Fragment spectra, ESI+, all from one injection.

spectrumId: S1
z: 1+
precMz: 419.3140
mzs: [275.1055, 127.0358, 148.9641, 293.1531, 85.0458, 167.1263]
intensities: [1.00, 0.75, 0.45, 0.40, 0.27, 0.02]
Tentative composition C26H43O4+. A better scan would help confirm this. Much of the strong signal is not assigned to this ion. It comes off at 16.9 min.

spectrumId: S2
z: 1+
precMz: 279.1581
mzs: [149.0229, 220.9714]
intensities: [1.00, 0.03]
assignment: ["C8H5O3+", null]
Ion C16H23O4+, likely [M+H]+ of C16H22O4; structure open. Class: Benzene and substituted derivatives. It comes off at 17.0 min.
Candidates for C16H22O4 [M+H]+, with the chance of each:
Diisobutyl phthalate, CC(C)COC(=O)c1ccccc1C(=O)OCC(C)C: 23%
Octyl hydrogen phthalate, CCCCCCCCOC(=O)c1ccccc1C(=O)O: 7%
Dibutyl phthalate, CCCCOC(=O)c1ccccc1C(=O)OCCCC: 6%
other: 64%

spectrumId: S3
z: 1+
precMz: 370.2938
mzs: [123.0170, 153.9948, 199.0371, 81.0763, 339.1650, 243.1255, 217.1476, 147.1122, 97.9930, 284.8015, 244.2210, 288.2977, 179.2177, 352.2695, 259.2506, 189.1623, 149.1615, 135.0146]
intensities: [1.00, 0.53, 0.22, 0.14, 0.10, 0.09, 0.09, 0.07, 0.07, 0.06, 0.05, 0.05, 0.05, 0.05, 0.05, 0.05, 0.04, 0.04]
Tentative composition C21H40NO4+. Much of the strong signal is not assigned to this ion. It comes off at 15.9 min.

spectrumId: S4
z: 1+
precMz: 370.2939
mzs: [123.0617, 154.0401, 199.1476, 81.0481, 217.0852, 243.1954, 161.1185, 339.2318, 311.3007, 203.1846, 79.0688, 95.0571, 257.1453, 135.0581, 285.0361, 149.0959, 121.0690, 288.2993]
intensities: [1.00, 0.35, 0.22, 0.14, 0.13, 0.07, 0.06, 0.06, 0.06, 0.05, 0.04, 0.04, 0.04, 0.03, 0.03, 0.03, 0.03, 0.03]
Tentative composition C21H40NO4+. A better scan would help confirm this. It comes off at 17.6 min.

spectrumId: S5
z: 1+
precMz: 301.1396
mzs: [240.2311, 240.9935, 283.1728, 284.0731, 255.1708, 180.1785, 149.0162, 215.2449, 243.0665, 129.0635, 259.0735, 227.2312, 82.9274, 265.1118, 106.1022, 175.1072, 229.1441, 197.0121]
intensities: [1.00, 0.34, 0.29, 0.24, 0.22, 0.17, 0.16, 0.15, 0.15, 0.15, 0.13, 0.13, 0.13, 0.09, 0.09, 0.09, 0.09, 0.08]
The ion is C16H22NaO4+. This ion alone may not settle the call. It comes off at 18.0 min.

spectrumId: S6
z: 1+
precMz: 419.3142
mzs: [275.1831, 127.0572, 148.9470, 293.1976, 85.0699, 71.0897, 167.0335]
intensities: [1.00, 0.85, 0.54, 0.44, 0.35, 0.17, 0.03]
Tentative composition C26H43O4+. A better scan would help confirm this. Much of the strong signal is not assigned to this ion. It comes off at 16.5 min.

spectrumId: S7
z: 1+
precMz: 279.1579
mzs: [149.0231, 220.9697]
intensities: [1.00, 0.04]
assignment: ["C8H5O3+", null]
Ion C16H23O4+, likely [M+H]+ of C16H22O4; structure open. Class: Benzene and substituted derivatives. It comes off at 16.8 min.
Candidates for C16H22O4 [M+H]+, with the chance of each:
Diisobutyl phthalate, CC(C)COC(=O)c1ccccc1C(=O)OCC(C)C: 26%
Dibutyl phthalate, CCCCOC(=O)c1ccccc1C(=O)OCCCC: 7%
Octyl hydrogen phthalate, CCCCCCCCOC(=O)c1ccccc1C(=O)O: 6%
other: 61%

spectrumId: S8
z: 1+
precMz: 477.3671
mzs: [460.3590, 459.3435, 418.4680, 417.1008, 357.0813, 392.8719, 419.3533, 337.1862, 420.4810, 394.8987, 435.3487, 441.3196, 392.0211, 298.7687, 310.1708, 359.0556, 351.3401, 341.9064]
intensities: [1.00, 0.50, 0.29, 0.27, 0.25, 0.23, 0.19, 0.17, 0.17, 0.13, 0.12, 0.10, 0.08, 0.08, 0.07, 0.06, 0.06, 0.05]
Tentative composition C28H49N2O4+. Much of the strong signal is not assigned to this ion. It comes off at 17.5 min.

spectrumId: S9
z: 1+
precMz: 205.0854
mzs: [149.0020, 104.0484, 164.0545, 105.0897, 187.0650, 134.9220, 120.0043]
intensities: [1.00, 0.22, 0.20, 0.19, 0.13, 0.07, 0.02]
Tentative composition C12H13O3+. A better scan would help confirm this. Much of the strong signal is not assigned to this ion. It comes off at 17.5 min.

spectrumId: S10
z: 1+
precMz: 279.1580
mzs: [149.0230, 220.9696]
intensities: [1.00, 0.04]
assignment: ["C8H5O3+", null]
Ion C16H23O4+, likely [M+H]+ of C16H22O4; structure open. Class: Benzene and substituted derivatives. It comes off at 17.9 min.
Candidates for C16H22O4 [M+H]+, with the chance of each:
Diisobutyl phthalate, CC(C)COC(=O)c1ccccc1C(=O)OCC(C)C: 26%
Octyl hydrogen phthalate, CCCCCCCCOC(=O)c1ccccc1C(=O)O: 7%
Dibutyl phthalate, CCCCOC(=O)c1ccccc1C(=O)OCCCC: 7%
other: 60%

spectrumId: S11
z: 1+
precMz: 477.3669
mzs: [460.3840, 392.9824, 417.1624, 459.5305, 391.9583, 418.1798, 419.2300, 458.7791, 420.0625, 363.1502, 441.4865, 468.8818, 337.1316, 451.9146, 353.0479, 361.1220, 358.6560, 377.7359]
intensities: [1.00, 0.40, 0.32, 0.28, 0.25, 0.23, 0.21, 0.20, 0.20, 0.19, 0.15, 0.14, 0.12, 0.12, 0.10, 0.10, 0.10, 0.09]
Tentative composition C28H49N2O4+. A better scan would help confirm this. Much of the strong signal is not assigned to this ion. It comes off at 16.0 min.

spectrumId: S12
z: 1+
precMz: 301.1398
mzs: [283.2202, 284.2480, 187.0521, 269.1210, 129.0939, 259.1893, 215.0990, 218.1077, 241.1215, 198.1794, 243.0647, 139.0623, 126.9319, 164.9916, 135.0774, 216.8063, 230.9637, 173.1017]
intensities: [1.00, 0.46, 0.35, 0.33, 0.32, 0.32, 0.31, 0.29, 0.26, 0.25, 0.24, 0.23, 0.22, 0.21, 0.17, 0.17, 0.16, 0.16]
Tentative composition C16H22NaO4+. A better scan would help confirm this. It comes off at 15.9 min.

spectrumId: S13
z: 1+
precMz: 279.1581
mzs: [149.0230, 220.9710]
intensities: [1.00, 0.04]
assignment: ["C8H5O3+", null]
Ion C16H23O4+, likely [M+H]+ of C16H22O4; structure open. Class: Benzene and substituted derivatives. It comes off at 17.2 min.
Candidates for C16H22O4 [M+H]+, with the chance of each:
Diisobutyl phthalate, CC(C)COC(=O)c1ccccc1C(=O)OCC(C)C: 26%
Octyl hydrogen phthalate, CCCCCCCCOC(=O)c1ccccc1C(=O)O: 6%
Dibutyl phthalate, CCCCOC(=O)c1ccccc1C(=O)OCCCC: 6%
other: 62%

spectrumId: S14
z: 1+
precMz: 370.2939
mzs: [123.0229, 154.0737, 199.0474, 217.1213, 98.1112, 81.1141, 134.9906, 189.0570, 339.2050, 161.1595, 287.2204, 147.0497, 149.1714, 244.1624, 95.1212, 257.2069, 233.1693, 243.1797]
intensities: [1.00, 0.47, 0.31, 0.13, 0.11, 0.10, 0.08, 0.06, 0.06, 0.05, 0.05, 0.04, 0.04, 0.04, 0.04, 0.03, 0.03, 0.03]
Tentative composition C21H40NO4+. A better scan would help confirm this. It comes off at 16.5 min.

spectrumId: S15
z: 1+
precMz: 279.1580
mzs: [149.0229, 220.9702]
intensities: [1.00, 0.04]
assignment: ["C8H5O3+", null]
Ion C16H23O4+, likely [M+H]+ of C16H22O4; structure open. It comes off at 16.3 min.
Candidates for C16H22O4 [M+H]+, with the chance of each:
Dibutyl phthalate, CCCCOC(=O)c1ccccc1C(=O)OCCCC: 30%
Diisobutyl phthalate, CC(C)COC(=O)c1ccccc1C(=O)OCC(C)C: 11%
MEHP, CCCCC(CC)COC(=O)c1ccccc1C(=O)O: 8%
Octyl hydrogen phthalate, CCCCCCCCOC(=O)c1ccccc1C(=O)O: 5%
other: 46%

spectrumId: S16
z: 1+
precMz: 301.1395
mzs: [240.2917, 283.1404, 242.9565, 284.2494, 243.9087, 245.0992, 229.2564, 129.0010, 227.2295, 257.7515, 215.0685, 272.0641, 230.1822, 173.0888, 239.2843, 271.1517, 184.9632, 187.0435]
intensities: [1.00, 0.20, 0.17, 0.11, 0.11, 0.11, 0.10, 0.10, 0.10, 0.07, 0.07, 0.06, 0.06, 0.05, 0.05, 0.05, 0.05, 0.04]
The ion is C16H22NaO4+. This ion alone may not settle the call. It comes off at 16.9 min.

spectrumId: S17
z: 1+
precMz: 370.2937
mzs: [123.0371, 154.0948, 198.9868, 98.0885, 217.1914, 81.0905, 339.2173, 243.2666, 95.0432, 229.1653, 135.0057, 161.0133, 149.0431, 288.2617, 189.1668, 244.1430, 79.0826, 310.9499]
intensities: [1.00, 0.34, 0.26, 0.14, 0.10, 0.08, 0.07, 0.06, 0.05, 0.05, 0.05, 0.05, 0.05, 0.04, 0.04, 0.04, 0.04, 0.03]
Tentative composition C21H40NO4+. A better scan would help confirm this. Much of the strong signal is not assigned to this ion. It comes off at 16.9 min.

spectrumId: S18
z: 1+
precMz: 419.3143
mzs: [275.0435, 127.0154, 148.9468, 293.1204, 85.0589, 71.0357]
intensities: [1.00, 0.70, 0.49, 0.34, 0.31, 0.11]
The ion is C26H43O4+. A better scan would help confirm this. Much of the strong signal is not assigned to this ion. It comes off at 18.1 min.

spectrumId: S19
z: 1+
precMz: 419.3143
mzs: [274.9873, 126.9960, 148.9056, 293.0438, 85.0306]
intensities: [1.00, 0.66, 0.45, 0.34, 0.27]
The ion is C26H43O4+. A better scan would help confirm this. Much of the strong signal is not assigned to this ion. It comes off at 17.2 min.

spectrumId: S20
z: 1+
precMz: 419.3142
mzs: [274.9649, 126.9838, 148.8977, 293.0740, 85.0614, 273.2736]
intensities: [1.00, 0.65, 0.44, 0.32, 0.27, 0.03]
Tentative composition C26H43O4+. A better scan would help confirm this. Much of the strong signal is not assigned to this ion. It comes off at 16.1 min.

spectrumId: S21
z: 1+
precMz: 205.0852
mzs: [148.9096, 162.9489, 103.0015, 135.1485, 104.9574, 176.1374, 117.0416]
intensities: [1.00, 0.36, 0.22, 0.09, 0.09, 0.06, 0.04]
Tentative composition C12H13O3+. A better scan would help confirm this. Much of the strong signal is not assigned to this ion. It comes off at 16.8 min.

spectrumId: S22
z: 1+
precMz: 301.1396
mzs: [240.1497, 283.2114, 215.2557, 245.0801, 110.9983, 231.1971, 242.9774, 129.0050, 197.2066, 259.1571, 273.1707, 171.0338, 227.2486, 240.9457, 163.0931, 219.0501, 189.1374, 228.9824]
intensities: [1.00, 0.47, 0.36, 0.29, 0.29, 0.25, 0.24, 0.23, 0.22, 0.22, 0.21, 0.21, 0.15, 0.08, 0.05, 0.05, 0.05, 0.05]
The ion is C16H22NaO4+. This ion alone may not settle the call. It comes off at 17.4 min.

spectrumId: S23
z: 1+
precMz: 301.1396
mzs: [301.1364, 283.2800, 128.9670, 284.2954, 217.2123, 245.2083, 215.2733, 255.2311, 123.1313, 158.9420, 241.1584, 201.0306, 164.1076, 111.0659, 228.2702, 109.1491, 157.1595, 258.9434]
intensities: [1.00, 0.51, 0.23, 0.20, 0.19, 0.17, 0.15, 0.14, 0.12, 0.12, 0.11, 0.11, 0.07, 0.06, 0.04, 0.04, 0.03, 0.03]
Small ions: 164.1076 C10H14NO+, 111.0659 C4H7N4+. It comes off at 17.2 min.

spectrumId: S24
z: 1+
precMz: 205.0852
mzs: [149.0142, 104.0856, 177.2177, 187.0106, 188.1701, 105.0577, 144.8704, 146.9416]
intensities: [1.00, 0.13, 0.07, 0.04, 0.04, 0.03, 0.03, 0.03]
Tentative composition C12H13O3+. A better scan would help confirm this. Much of the strong signal is not assigned to this ion. It comes off at 17.2 min.

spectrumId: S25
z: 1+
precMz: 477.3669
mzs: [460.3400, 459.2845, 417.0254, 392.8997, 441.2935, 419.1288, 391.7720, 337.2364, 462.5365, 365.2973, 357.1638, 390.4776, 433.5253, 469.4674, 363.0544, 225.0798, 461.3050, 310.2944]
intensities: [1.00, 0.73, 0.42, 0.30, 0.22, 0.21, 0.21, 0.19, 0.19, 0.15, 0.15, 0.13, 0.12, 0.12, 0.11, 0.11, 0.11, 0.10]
Tentative composition C28H49N2O4+. It comes off at 17.9 min.

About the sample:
Instrument: LTQ Velos ETD
Method: LC-MS/MS lipidomics positive mode
Run type: blank
Study: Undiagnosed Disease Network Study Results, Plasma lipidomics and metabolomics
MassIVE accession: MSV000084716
